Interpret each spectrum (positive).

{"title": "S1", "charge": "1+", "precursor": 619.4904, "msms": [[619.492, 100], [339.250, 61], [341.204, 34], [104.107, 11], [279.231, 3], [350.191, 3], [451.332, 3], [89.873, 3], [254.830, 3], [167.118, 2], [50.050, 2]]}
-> Tentative composition C36H68NaO6+. Another ion of the same compound would help confirm this. tR 10.1 min.

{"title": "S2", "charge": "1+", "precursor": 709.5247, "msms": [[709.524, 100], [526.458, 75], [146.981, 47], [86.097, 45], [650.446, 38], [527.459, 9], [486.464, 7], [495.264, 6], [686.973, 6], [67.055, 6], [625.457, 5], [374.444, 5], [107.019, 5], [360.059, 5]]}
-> Composition C38H75N2NaO6P+; not identified further. tR 10.1 min.

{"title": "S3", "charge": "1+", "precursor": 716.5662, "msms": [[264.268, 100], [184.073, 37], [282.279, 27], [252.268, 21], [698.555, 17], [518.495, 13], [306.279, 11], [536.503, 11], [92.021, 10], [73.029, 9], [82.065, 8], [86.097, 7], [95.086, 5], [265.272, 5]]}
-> Neutral losses: C6H12O6 to 536.503. Low-mass fragments fit 86.097 C5H12N+, 82.065 C5H8N+, 73.029 C3H5O2+. No formula scored well. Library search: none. tR 10.1 min.

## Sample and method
Mass spectrometer: Q-Exactive MS
Study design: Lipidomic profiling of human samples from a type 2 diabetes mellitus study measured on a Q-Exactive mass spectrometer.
Run type: pooled QC
Data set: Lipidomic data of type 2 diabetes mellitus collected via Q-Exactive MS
